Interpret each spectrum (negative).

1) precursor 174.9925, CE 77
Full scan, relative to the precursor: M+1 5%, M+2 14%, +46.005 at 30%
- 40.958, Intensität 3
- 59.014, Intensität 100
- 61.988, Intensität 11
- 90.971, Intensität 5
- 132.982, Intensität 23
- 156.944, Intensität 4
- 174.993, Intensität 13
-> Losses from the precursor: C2H2O to 132.982. Low-mass fragments fit 59.014 C2H3O2-. No confident formula. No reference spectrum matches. Observed at 323 s.

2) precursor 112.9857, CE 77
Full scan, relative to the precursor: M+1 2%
- 40.019, Intensität 3
- 41.003, Intensität 1
- 68.996, Intensität 100 = CF3-
- 112.986, Intensität 13 = C2F3O2- precursor
-> [M-H]- of C2HF3O2, probably Trifluoroacetic acid, O=C(O)C(F)(F)F. Class: Carboxylic acids and derivatives. (p = 0.82). Observed at 324 s.
Structure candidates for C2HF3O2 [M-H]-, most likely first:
  Trifluoroacetic acid, O=C(O)C(F)(F)F, p=82%
  something else, p=18%

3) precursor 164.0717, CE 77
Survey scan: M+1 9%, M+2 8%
- 41.999, Intensität 4
- 43.024, Intensität 4
- 49.981, Intensität 4
- 52.046, Intensität 3
- 71.091, Intensität 4
- 72.009, Intensität 33 = C2H2NO2-
- 90.010, Intensität 5
- 107.012, Intensität 4
- 120.046, Intensität 3
- 121.030, Intensität 6 = C7H5O2-
- 134.024, Intensität 26
- 137.037, Intensität 4
- 147.045, Intensität 100 = C9H7O2-
- 164.072, Intensität 62 = C9H10NO2- precursor
-> [M-H]- of C9H11NO2, probably Phenylalanine, NC(Cc1ccccc1)C(=O)O. Class: Carboxylic acids and derivatives. (p = 0.87). Observed at 324 s.
Structure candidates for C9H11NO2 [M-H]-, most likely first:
  Phenylalanine, NC(Cc1ccccc1)C(=O)O, p=87%
  something else, p=13%

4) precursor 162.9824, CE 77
- 61.988, Intensität 13
- 66.010, Intensität 3
- 68.026, Intensität 7
- 106.910, Intensität 3
- 118.993, Intensität 100 = C2F5-
- 119.051, Intensität 4
- 158.978, Intensität 3
-> Tentative composition C3F5O2-. (p = 0.87). Observed at 324 s.

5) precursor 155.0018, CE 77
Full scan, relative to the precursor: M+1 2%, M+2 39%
- 59.014, Intensität 100 = C2H3O2-
- 114.097, Intensität 3
- 135.878, Intensität 3
- 148.146, Intensität 3
-> Tentative composition C3H7O5S-. A better scan would help confirm this. (p = 0.82). Observed at 326 s.

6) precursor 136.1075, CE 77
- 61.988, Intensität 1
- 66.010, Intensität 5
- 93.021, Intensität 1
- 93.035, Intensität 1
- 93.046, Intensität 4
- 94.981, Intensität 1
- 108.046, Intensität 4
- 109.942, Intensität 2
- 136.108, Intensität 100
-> No confident formula. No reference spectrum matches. Observed at 327 s.

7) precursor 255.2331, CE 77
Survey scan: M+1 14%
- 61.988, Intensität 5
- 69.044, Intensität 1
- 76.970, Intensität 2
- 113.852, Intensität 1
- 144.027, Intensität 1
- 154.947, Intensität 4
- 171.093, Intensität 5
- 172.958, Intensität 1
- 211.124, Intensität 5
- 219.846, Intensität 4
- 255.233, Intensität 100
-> Composition C16H31O2-; not identified further. Observed at 327 s.

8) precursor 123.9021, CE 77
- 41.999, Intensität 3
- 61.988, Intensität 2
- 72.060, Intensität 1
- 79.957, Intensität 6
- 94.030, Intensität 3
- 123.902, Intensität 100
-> Reads as inorganic or metal-containing ion. A better scan would help confirm this. (p = 0.78). Observed at 327 s.

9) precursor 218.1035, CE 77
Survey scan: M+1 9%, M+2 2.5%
- 59.014, Intensität 100 = C2H3O2- acetate or sugar cross-ring ion
- 60.017, Intensität 37
- 61.988, Intensität 6
- 71.014, Intensität 10 = C3H3O2-
- 71.050, Intensität 8 = C4H7O- (*C(C)(C)CO)
- 88.040, Intensität 61 = C3H6NO2-
- 90.972, Intensität 4
- 136.107, Intensität 18
- 146.082, Intensität 48 = C6H12NO3- (*NC(=O)C(O)C(C)(C)CO)
- 174.993, Intensität 9
- 175.996, Intensität 23
- 218.104, Intensität 15 = C9H16NO5- precursor
-> [M-H]- of C9H17NO5, probably pantothenic acid, CC(C)(CO)C(O)C(=O)NCCC(=O)O. Class: Organooxygen compounds. (p = 0.74). Observed at 328 s.
Structure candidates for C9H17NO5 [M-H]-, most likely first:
  pantothenic acid, CC(C)(CO)C(O)C(=O)NCCC(=O)O, p=74%
  CC(C)(CO)C(O)C(=O)OCCC(N)=O, p=5%
  3-[(3,5-dihydroxy-3-methylpentanoyl)amino]propanoic acid, CC(O)(CCO)CC(=O)NCCC(=O)O, p=3%
  something else, p=18%

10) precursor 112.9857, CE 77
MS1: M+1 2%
- 40.019, Intensität 3
- 41.003, Intensität 1
- 68.996, Intensität 100 = CF3-
- 112.986, Intensität 15 = C2F3O2- precursor
-> [M-H]- of C2HF3O2, probably Trifluoroacetic acid, O=C(O)C(F)(F)F. Class: Carboxylic acids and derivatives. (p = 0.82). Observed at 329 s.
Structure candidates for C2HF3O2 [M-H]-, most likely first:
  Trifluoroacetic acid, O=C(O)C(F)(F)F, p=82%
  something else, p=18%

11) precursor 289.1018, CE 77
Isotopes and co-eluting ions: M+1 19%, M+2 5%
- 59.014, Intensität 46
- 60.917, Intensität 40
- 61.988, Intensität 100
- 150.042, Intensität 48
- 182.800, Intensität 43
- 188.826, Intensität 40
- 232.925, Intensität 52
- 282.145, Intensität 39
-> Tentative composition C15H17N2O2S-. Another ion of the same compound would help confirm this. Some main peaks are unassigned, so the spectrum may be mixed. Observed at 329 s.

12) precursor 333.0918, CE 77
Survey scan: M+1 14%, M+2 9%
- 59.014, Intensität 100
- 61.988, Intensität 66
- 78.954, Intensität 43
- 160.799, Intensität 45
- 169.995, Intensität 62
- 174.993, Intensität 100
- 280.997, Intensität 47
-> Tentative composition C16H17N2O4S-. A better scan would help confirm this. Some main peaks are unassigned, so the spectrum may be mixed. Observed at 329 s.

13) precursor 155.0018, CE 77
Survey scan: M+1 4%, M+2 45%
- 54.074, Intensität 4
- 59.014, Intensität 100 = C2H3O2-
- 76.970, Intensität 5 = CHO2S-
- 133.062, Intensität 3
- 134.052, Intensität 4
-> Tentative composition C3H7O5S-. (p = 0.50). Observed at 330 s.

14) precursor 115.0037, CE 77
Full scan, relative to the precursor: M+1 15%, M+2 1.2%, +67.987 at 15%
- 41.003, Intensität 12 = C2HO-
- 43.019, Intensität 8 = C2H3O-
- 44.984, Intensität 2
- 44.998, Intensität 12 = CHO2-
- 49.000, Intensität 2
- 56.904, Intensität 1
- 59.014, Intensität 5 = C2H3O2-
- 64.994, Intensität 2
- 68.996, Intensität 2
- 71.014, Intensität 100 = C3H3O2-
- 71.050, Intensität 6
- 87.009, Intensität 2
- 115.004, Intensität 40 = C4H3O4- precursor
-> Tentatively Fumaric acid, O=C(O)C=CC(=O)O (C4H4O4, [M-H]-). (p = 0.66). Observed at 331 s.
Structure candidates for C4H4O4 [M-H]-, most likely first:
  Fumaric acid, O=C(O)C=CC(=O)O, p=66%
  2-formyl-3-hydroxyprop-2-enoic acid, O=CC(=CO)C(=O)O, p=3%
  O=CC=C(O)C(=O)O (in silico), p=3%
  something else, p=28%

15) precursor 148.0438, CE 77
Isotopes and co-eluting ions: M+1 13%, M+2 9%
- 46.996, Intensität 100 = CH3S-
- 59.014, Intensität 3
- 61.988, Intensität 3
- 62.986, Intensität 2
- 79.958, Intensität 4
- 90.007, Intensität 1
- 100.041, Intensität 3
- 103.957, Intensität 20
- 129.115, Intensität 1
- 137.946, Intensität 1
- 140.036, Intensität 2
- 148.044, Intensität 8 = C5H10NO2S- precursor
-> Tentative composition C5H10NO2S-. The call may need more than this one scan. (p = 0.83). Observed at 331 s.
Structure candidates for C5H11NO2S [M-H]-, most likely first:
  Methionine, CSCCC(N)C(=O)O, p=28%
  1-aci-nitro-omega-(methylsulfanyl)alkane, CSCCCC=[N+]([O-])O, p=3%
  something else, p=69%

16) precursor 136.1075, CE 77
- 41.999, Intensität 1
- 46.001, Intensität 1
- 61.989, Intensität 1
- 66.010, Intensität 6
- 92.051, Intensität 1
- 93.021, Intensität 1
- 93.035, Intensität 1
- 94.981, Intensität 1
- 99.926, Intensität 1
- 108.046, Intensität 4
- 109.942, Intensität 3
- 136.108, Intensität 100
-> No confident formula. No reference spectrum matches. Observed at 331 s.

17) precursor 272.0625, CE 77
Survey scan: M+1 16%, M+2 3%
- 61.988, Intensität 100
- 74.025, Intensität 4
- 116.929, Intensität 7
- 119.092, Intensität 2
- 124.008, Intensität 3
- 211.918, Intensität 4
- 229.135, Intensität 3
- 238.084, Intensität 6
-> Candidate ion formulas, none certain: C7H14NO10- (score 0.66, explains 51%). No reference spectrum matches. Observed at 332 s.

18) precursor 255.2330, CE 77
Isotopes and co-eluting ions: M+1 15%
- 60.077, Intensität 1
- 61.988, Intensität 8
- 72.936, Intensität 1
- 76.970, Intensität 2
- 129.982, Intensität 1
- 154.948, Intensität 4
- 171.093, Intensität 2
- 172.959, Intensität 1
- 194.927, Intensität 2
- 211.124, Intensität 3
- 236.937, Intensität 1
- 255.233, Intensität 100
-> Composition C16H31O2-; not identified further. Observed at 332 s.

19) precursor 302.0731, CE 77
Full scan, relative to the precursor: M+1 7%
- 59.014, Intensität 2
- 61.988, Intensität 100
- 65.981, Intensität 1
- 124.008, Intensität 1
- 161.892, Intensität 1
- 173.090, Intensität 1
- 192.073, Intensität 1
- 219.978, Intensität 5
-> Tentative composition C8H16NO11-. Another ion of the same compound would help confirm this. (p = 0.67). Observed at 332 s.

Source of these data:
Organism or sample type: Mus musculus
MS platform: Thermo orbitrap exploris 240
Sample: time: 24 h; material: differentiated brown adipocytes; genotype: control (empty vector); treatment: 13C-labelled BCAA (Leu, Ile, Val) tracer; chromatography: HILIC; ACQUITY UPLC BEH Amide (100 × 2.1mm, 1.7um); Cell
Dataset: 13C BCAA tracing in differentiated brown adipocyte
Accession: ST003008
